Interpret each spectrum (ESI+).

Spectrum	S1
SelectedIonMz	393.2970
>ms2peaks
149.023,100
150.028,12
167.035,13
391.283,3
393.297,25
Likely formula C22H42O4 ([M+Na]+, ion C22H42NaO4+). RT = 10.1 min

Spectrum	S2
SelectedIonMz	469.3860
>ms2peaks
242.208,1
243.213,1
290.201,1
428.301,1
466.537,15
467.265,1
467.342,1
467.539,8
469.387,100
The ion is C26H54NaO5+. Another ion of the same compound would help confirm this. RT = 10.3 min

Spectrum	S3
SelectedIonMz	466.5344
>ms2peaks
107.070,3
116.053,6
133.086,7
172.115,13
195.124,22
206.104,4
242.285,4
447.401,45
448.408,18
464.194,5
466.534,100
Best ion formula, uncertain: C32H68N+. A better scan would help confirm this. RT = 10.3 min

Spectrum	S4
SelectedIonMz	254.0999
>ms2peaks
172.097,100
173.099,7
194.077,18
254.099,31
[M+Na]+ of C10H17NO5; a weak lead is 2-[acetyl(2-acetyloxyethyl)amino]ethyl acetate, CC(=O)OCCN(CCOC(C)=O)C(C)=O or something close to it. Likely class: Carboxylic acids and derivatives. RT = 10.4 min.
Structure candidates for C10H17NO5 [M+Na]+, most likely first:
  2-[acetyl(2-acetyloxyethyl)amino]ethyl acetate, CC(=O)OCCN(CCOC(C)=O)C(C)=O 28%
  something else 72%
Fragment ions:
  254.099 C10H17NNaO5+ precursor
  172.097 C8H14NO3+ (loss of C2H3NaO2)

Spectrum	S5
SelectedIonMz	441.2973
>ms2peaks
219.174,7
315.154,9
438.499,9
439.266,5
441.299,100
The ion is C26H42NaO4+. Another ion of the same compound would help confirm this. RT = 10.4 min

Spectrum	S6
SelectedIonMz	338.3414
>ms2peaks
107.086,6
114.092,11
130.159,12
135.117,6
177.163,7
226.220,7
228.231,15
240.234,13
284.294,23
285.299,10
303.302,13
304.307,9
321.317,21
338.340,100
A weak lead: FA 22:1 amide, C22H43NO, [M+H]+. RT = 10.6 min.
Fragment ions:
  338.340 C22H44NO+ precursor
  284.294 C18H38NO+ (loss of C4H6)
  240.234 C15H30NO+ (loss of C7H14)
  228.231 C14H30NO+
  177.163 C13H21+
  135.117 C10H15+
  130.159 C8H20N+
  114.092 C6H12NO+
  107.086 C8H11+

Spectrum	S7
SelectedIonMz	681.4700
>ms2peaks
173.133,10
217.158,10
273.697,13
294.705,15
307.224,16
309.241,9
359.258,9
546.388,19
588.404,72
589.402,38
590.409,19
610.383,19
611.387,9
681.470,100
Precursor loses C3H9NO2 to 590.409. Small ions: 173.133 C13H17+. RT = 10.6 min

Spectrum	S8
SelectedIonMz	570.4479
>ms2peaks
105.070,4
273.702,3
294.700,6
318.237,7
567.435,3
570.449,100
The ion is C34H61NNaO4+. Another ion of the same compound would help confirm this. RT = 10.7 min

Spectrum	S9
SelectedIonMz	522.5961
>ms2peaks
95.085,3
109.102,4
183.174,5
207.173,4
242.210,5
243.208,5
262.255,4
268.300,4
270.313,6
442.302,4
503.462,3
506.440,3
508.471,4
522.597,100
Best ion formula, uncertain: C36H76N+. RT = 10.7 min

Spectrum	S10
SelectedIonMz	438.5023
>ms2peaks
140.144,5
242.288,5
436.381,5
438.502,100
Best ion formula, uncertain: C30H64N+. RT = 10.7 min

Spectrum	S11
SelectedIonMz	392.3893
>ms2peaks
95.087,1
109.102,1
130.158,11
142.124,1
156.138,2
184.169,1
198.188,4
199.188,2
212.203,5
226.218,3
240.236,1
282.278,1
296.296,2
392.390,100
Likely formula C26H49NO ([M+H]+, ion C26H50NO+). A better scan would help confirm this. RT = 10.8 min.
Structure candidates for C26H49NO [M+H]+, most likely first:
  N-octyloctadeca-9,12-dienamide, CCCCCC=CCC=CCCCCCCCC(=O)NCCCCCCCC 30%
  N,N-dibutyloctadeca-9,12-dienamide, CCCCCC=CCC=CCCCCCCCC(=O)N(CCCC)CCCC 10%
  something else 60%
Fragment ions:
  392.390 C26H50NO+ precursor
  296.296 C19H38NO+ (loss of C7H12)
  282.278 C18H36NO+
  226.218 C14H28NO+
  184.169 C11H22NO+
  156.138 C9H18NO+
  130.158 C8H20N+
  109.102 C8H13+

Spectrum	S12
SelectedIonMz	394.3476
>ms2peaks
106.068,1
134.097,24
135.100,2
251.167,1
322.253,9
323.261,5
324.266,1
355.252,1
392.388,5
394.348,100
[M+H]+ of C28H43N; best candidate, uncertain: DODPA, CC(C)(C)CC(C)(C)c1ccc(Nc2ccc(C(C)(C)CC(C)(C)C)cc2)cc1. Likely class: Benzene and substituted derivatives. RT = 11.0 min.
Structure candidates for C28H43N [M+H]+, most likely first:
  DODPA, CC(C)(C)CC(C)(C)c1ccc(Nc2ccc(C(C)(C)CC(C)(C)C)cc2)cc1 69%
  CCCCCC(C)(C)c1ccc(Nc2ccc(C(C)(C)CCCCC)cc2)cc1 12%
  CCC(C)(C)C(C)(C)c1ccc(Nc2ccc(C(C)(C)C(C)(C)CC)cc2)cc1 4%
  something else 15%
Fragment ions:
  394.348 C28H44N+ precursor
  323.261 C23H33N+•
  322.253 C23H32N+ (loss of C5H12)
  134.097 C9H12N+

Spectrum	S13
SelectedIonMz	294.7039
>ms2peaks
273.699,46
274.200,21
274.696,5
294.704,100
Likely inorganic or metal-containing ion. RT = 11.1 min

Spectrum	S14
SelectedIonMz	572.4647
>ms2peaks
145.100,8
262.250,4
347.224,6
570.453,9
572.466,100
Best ion formula, uncertain: C34H63NNaO4+. Another ion of the same compound would help confirm this. RT = 11.1 min

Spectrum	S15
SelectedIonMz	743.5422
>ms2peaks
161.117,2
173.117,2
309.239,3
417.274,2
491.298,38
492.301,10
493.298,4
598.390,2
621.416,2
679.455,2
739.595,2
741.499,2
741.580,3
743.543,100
Best ion formula, uncertain: C43H76NaO8+. Another ion of the same compound would help confirm this. RT = 11.1 min.
Fragment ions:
  743.543 C43H76NaO8+ precursor
  309.239 C17H34NaO3+
  173.117 C9H17O3+
  161.117 C8H17O3+

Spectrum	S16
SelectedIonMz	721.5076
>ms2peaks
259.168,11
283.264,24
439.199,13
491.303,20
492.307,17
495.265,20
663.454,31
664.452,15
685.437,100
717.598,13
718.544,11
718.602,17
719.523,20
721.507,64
Best ion formula, uncertain: C44H70N2O4P+. Another ion of the same compound would help confirm this. RT = 11.2 min

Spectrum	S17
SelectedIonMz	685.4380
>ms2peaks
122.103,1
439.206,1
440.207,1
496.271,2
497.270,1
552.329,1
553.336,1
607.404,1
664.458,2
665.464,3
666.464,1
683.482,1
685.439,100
Best ion formula, uncertain: C42H63NaO4P+. RT = 11.2 min

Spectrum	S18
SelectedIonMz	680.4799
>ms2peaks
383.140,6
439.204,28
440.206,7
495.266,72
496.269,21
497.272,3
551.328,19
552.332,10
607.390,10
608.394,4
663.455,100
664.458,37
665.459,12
Likely Tris(2,4-di-tert-butylphenyl)phosphate, CC(C)(C)c1ccc(OP(=O)(Oc2ccc(C(C)(C)C)cc2C(C)(C)C)Oc2ccc(C(C)(C)C)cc2C(C)(C)C)c(C(C)(C)C)c1 (C42H63O4P, [M+NH4]+). RT = 11.3 min.
Structure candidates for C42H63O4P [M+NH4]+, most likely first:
  Tris(2,4-di-tert-butylphenyl)phosphate, CC(C)(C)c1ccc(OP(=O)(Oc2ccc(C(C)(C)C)cc2C(C)(C)C)Oc2ccc(C(C)(C)C)cc2C(C)(C)C)c(C(C)(C)C)c1 78%
  something else 22%
Fragment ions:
  663.455 C42H64O4P+ (loss of NH3)
  607.390 C38H56O4P+ (loss of C4H11N)
  551.328 C34H48O4P+
  495.266 C30H40O4P+
  439.204 C26H32O4P+
  383.140 C22H24O4P+

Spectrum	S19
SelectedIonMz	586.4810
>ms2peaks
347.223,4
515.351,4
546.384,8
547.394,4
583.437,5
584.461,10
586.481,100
The ion is C35H65NNaO4+. Another ion of the same compound would help confirm this. RT = 11.4 min

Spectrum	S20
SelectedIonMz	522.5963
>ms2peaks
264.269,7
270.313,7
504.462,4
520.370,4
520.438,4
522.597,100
Best ion formula, uncertain: C36H76N+. RT = 11.4 min

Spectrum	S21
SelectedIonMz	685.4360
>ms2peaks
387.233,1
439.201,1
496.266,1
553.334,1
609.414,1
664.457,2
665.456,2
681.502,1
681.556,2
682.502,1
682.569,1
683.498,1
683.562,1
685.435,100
Best ion formula, uncertain: C42H63NaO4P+. Another ion of the same compound would help confirm this. RT = 11.7 min

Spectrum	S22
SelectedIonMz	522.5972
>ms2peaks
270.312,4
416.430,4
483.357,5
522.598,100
The ion is C36H76N+. RT = 11.9 min

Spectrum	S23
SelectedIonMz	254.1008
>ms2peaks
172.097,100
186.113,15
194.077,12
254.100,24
Best ion formula, uncertain: C10H17NNaO5+. A better scan would help confirm this. RT = 12.0 min.
Structure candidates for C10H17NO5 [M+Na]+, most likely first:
  2-[acetyl(2-acetyloxyethyl)amino]ethyl acetate, CC(=O)OCCN(CCOC(C)=O)C(C)=O 25%
  CC(=O)OC1CN2CCC(O)C2C(O)C1O 5%
  (2-acetamido-3-acetyloxy-2-methylpropyl) acetate, CC(=O)NC(C)(COC(C)=O)COC(C)=O 3%
  something else 67%
Fragment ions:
  254.100 C10H17NNaO5+ precursor
  186.113 C9H16NO3+ (loss of CHNaO2)
  172.097 C8H14NO3+ (loss of C2H3NaO2)

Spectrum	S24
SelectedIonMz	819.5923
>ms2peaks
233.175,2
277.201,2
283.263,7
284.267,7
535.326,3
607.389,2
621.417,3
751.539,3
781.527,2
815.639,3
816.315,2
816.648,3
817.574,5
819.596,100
Best ion formula, uncertain: C46H84NaO10+. Another ion of the same compound would help confirm this. RT = 12.1 min

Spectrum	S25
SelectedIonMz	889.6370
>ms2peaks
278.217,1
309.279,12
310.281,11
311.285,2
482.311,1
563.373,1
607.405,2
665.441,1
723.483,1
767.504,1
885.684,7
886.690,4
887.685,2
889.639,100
Best ion formula, uncertain: C50H90NaO11+. Another ion of the same compound would help confirm this. RT = 12.1 min

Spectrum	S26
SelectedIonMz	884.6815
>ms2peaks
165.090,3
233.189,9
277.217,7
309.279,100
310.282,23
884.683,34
Likely formula C50H90O11 ([M+NH4]+, ion C50H94NO11+). Likely class: Benzene and substituted derivatives. RT = 12.2 min.
Structure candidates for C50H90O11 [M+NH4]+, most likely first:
  CCCCCCCCC=CCCCCCCCC(=O)OCCOCCOCCOCCOCCOCCOCCOCCOCCOc1ccc(CCCCCCCC)cc1 (in silico) 20%
  something else 80%
Fragment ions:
  884.683 C50H94NO11+ precursor
  309.279 C20H37O2+
  277.217 C18H29O2+
  233.189 C16H25O+

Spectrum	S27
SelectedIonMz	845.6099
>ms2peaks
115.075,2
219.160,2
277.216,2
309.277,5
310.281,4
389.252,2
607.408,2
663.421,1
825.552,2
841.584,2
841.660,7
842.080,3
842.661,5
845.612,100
Best ion formula, uncertain: C48H86NaO10+. Another ion of the same compound would help confirm this. RT = 12.2 min

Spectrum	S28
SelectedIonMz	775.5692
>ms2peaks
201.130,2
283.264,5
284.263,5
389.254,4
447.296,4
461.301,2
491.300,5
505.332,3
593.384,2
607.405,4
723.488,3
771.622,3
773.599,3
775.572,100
Best ion formula, uncertain: C44H80NaO9+. Another ion of the same compound would help confirm this. RT = 12.2 min

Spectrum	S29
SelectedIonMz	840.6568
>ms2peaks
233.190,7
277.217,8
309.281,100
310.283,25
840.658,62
Likely formula C48H86O10 ([M+NH4]+, ion C48H90NO10+). RT = 12.2 min.
Structure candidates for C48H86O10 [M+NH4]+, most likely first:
  CCCCCCCCC=CCCCCCCCC(=O)OCCOCCOCCOCCOCCOCCOCCOCCOc1ccc(CCCCCCCC)cc1 (in silico) 22%
  something else 78%
Fragment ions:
  840.658 C48H90NO10+ precursor
  309.281 C20H37O2+
  277.217 C18H29O2+
  233.190 C16H25O+

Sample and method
Species: Cyanobacteria
Instrument: maXis
Project: Cyanobacteria Plate 32 33 34
